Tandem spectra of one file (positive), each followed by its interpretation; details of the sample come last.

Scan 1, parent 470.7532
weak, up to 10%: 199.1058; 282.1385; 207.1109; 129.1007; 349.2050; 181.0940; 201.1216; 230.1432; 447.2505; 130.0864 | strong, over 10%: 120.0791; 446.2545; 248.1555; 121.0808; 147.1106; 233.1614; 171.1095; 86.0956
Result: Low-mass fragments fit 147.1106 C6H15N2O2+, 86.0956 C5H12N+. Observed at 205 s.

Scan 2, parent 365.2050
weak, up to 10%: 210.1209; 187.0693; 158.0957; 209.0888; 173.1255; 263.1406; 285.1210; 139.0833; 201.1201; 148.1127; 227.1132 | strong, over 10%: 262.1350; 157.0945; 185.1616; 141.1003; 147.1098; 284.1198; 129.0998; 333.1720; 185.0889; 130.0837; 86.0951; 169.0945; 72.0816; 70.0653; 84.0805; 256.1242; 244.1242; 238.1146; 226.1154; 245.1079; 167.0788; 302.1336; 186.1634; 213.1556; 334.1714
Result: Low-mass fragments fit 86.0951 C5H12N+, 84.0805 C5H10N+, 72.0816 C4H10N+, 70.0653 C4H8N+. Possible markers: 86.0951 (leucine or isoleucine immonium), 84.0805 (lysine or pipecolate immonium), 70.0653 (proline immonium). Observed at 51 s.

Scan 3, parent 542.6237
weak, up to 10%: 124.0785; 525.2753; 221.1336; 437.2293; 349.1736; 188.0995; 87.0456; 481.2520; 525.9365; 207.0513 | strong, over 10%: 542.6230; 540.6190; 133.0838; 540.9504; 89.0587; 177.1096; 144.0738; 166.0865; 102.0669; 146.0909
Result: Low-mass fragments fit 89.0587 C4H9O2+, 87.0456 C4H7O2+. Possible markers: 89.0587 (polyethylene glycol unit). Observed at 255 s.

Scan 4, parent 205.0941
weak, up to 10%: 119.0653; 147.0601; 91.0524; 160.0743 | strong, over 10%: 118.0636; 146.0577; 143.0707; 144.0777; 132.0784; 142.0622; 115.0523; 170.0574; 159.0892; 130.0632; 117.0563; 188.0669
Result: Losses from the precursor: NH3 to 188.0669, H2O + NH3 to 170.0574, CH2O2 to 159.0892, C2H5NO2 to 130.0632. Observed at 47 s.

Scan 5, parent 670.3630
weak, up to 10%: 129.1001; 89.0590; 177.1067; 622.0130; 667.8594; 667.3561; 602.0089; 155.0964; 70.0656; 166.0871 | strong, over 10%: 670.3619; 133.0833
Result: Low-mass fragments fit 89.0590 C4H9O2+, 70.0656 C4H8N+. Possible markers: 89.0590 (polyethylene glycol unit), 70.0656 (proline immonium). Observed at 245 s.

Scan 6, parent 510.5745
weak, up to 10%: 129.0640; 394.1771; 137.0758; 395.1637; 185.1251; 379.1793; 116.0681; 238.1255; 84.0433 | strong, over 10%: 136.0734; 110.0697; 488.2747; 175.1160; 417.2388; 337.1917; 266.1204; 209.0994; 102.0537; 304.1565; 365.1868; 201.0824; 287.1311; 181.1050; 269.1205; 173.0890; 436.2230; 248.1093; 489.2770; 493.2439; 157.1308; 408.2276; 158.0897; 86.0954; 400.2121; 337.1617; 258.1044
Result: Low-mass fragments fit 102.0537 C4H8NO2+, 86.0954 C5H12N+. Observed at 164 s.

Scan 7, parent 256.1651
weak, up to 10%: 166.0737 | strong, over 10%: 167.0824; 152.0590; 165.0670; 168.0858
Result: Tentative formulas, best first: C12H22N3O3+ 0.38. Observed at 243 s.

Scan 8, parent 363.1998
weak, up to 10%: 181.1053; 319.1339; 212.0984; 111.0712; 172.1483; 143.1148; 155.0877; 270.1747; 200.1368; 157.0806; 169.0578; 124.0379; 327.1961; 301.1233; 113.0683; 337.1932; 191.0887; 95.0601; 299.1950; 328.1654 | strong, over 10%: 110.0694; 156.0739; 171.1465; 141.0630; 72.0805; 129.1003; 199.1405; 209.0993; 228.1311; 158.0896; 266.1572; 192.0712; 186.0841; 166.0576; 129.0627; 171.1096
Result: Low-mass fragments fit 72.0805 C4H10N+. Observed at 174 s.

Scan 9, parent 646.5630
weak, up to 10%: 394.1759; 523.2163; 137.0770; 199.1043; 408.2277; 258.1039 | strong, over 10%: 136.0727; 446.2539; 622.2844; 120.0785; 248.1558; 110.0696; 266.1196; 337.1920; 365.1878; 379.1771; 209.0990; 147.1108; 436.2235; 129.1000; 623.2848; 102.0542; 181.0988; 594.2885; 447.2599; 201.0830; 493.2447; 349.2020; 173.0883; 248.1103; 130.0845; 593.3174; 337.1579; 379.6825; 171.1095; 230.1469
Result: Low-mass fragments fit 147.1108 C6H15N2O2+, 102.0542 C4H8NO2+. Observed at 244 s.

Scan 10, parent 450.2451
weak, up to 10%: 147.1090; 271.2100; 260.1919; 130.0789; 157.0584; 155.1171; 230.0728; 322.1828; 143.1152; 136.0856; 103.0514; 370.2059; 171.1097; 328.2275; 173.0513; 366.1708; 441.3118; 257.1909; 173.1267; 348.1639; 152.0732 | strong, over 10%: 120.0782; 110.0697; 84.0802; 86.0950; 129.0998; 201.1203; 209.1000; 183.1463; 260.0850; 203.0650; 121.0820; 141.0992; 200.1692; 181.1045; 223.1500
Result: Low-mass fragments fit 86.0950 C5H12N+, 84.0802 C5H10N+. Possible markers: 86.0950 (leucine or isoleucine immonium), 84.0802 (lysine or pipecolate immonium). Observed at 212 s.

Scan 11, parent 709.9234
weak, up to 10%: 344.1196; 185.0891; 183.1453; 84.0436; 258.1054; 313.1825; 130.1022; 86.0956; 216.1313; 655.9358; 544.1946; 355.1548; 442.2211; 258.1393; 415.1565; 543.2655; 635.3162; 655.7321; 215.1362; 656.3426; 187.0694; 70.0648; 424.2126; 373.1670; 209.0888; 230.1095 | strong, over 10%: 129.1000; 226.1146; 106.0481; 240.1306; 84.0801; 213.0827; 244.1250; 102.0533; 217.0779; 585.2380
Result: Low-mass fragments fit 106.0481 C3H8NO3+, 102.0533 C4H8NO2+, 86.0956 C5H12N+, 84.0801 C5H10N+, 70.0648 C4H8N+. Possible markers: 84.0801 (lysine or pipecolate immonium). Observed at 178 s.

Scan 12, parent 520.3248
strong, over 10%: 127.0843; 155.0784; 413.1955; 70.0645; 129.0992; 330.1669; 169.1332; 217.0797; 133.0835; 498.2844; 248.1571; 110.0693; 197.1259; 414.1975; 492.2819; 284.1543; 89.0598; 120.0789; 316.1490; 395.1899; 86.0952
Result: Low-mass fragments fit 89.0598 C4H9O2+, 86.0952 C5H12N+, 70.0645 C4H8N+. Possible markers: 89.0598 (polyethylene glycol unit), 86.0952 (leucine or isoleucine immonium), 70.0645 (proline immonium). Observed at 189 s.

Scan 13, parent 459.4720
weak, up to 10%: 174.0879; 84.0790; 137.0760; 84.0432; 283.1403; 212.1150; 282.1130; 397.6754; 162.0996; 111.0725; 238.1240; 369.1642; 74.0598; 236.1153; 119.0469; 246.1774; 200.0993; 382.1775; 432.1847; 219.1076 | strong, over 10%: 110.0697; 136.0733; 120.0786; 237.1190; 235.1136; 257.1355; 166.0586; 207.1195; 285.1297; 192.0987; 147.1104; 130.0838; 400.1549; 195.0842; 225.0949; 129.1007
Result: Low-mass fragments fit 84.0790 C5H10N+, 74.0598 C3H8NO+. Observed at 200 s.

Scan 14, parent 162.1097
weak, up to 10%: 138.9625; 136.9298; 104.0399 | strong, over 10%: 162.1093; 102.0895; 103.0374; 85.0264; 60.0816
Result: Losses from the precursor: C3H9N to 103.0374, C2H4O2 to 102.0895. Low-mass fragments fit 103.0374 C4H7O3+. Observed at 15 s.

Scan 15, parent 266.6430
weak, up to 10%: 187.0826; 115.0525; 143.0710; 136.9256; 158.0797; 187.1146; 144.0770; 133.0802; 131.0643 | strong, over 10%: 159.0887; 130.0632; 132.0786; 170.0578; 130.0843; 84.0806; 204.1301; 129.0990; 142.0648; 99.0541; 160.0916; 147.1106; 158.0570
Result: Not annotated. Observed at 38 s.

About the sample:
Sample origin: Homo sapiens
Acquired on: impact
Run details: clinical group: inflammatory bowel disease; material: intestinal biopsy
